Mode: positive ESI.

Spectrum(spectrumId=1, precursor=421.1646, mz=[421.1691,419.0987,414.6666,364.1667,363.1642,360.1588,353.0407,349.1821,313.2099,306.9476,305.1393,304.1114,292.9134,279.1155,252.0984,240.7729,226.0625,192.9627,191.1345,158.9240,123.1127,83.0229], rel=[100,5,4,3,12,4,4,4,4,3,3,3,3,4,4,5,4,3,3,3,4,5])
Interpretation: Small ions: 83.0229 C3H3N2O+. No formula scored well. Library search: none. Retention time: 157 s.

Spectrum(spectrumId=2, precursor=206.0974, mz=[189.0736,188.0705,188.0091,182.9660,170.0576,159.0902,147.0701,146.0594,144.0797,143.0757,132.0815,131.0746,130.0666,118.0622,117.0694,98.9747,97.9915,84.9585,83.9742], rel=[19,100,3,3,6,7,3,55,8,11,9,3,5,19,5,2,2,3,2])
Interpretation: Small ions: 144.0797 C10H10N+. No formula scored well. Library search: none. Retention time: 105 s.

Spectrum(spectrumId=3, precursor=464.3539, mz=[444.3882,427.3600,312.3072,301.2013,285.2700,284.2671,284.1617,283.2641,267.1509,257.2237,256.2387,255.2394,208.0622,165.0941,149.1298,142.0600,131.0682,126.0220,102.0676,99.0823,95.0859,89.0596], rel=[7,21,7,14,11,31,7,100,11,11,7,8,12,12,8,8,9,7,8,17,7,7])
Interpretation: Small ions: 142.0600 C5H8N3O2+, 95.0859 C7H11+, 89.0596 C4H9O2+. No formula scored well. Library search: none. Retention time: 449 s.

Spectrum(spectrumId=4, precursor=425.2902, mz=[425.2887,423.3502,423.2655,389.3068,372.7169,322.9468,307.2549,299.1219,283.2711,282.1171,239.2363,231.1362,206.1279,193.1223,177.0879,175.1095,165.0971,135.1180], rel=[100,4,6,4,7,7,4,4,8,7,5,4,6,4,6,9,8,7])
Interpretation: Ion formula probably C22H42NaO6+. This scan alone may not settle the call. Retention time: 448 s.

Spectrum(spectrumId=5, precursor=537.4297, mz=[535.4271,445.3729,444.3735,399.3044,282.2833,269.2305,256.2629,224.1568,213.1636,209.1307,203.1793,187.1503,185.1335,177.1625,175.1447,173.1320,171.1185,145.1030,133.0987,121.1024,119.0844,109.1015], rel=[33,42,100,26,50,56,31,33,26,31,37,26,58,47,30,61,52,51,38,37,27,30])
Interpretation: Ion formula probably C36H57O3+. Retention time: 603 s.

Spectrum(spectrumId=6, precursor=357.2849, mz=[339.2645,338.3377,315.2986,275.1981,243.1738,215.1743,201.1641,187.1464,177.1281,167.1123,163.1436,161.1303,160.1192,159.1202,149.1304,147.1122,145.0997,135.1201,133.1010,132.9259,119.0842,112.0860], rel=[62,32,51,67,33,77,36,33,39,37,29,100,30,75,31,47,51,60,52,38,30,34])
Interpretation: Small ions: 163.1436 C7H19N2O2+, 147.1122 C6H15N2O2+, 112.0860 C5H10N3+. No formula scored well. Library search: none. Retention time: 496 s.

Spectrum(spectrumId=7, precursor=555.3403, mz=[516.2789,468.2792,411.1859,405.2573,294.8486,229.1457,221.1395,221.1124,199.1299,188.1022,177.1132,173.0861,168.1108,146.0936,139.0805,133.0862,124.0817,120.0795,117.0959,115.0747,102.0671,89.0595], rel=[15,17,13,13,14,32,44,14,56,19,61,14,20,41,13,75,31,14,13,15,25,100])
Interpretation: Small ions: 89.0595 C4H9O2+. No formula scored well. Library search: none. Retention time: 248 s.

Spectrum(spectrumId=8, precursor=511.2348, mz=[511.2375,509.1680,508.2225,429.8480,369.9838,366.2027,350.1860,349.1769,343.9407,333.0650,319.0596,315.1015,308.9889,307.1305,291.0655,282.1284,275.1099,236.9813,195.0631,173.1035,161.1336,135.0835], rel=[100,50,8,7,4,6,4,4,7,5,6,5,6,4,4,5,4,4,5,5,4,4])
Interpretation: Ion formula probably C20H40NaO13+. Another ion of the same compound would help confirm this. Retention time: 140 s.

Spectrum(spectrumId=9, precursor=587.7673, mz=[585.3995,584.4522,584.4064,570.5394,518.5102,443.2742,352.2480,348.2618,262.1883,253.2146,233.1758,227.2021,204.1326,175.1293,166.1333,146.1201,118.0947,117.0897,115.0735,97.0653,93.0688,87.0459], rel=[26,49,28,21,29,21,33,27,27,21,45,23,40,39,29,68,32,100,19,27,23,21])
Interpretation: Small ions: 166.1333 C9H16N3+, 97.0653 C6H9O+, 93.0688 C7H9+. No formula scored well. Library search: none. Retention time: 551 s.

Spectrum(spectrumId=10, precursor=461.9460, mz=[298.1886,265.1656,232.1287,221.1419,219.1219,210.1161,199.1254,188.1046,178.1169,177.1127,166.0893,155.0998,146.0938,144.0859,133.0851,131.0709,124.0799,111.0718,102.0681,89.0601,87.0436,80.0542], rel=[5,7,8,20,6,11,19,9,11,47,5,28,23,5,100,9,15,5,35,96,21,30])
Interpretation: Small ions: 131.0709 C6H11O3+, 89.0601 C4H9O2+, 87.0436 C4H7O2+. No formula scored well. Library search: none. Retention time: 226 s.

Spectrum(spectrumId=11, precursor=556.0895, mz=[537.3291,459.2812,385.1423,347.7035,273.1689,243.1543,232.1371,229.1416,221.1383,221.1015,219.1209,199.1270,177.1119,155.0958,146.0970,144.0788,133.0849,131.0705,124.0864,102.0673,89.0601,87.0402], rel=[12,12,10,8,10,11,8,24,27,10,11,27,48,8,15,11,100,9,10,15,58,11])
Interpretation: Small ions: 146.0970 C10H12N+, 131.0705 C6H11O3+, 124.0864 C6H10N3+, 89.0601 C4H9O2+. No formula scored well. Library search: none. Retention time: 248 s.

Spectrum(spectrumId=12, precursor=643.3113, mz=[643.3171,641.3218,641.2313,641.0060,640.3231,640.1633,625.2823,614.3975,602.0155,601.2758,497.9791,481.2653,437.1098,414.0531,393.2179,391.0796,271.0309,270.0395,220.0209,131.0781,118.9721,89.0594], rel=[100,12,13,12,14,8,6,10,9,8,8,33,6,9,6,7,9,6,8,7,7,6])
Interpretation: Ion formula probably C26H52NaO16+. This scan alone may not settle the call. Retention time: 157 s.

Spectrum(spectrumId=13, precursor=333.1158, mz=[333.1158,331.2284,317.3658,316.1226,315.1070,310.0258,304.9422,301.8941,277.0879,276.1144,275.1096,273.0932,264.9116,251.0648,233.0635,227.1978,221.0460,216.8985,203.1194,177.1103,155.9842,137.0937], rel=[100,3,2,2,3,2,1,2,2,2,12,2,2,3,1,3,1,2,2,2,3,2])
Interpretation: Ion formula probably C12H22NaO9+. Retention time: 137 s.

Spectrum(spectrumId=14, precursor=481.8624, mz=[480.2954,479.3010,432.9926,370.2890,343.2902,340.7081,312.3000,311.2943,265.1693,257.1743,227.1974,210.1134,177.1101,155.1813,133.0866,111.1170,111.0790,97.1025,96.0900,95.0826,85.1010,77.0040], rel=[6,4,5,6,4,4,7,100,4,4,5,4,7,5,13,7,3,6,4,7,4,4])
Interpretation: Small ions: 111.1170 C8H15+. No formula scored well. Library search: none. Retention time: 474 s.

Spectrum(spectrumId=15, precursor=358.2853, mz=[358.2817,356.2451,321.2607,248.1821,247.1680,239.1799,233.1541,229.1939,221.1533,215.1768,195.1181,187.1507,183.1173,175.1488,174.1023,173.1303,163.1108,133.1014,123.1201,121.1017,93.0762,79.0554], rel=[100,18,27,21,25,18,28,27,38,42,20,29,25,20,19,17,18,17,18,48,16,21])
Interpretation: Small ions: 121.1017 C9H13+. No formula scored well. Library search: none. Retention time: 500 s.

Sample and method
Source: Homo sapiens
MS platform: maXis impact HD
Method: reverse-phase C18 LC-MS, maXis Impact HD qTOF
Material: stool (fecal swab)
Extract: 90% ethanol-water
Title: American Gut Phase 1 - Metabolomics
Keywords: human, stool, fecal, metabolome
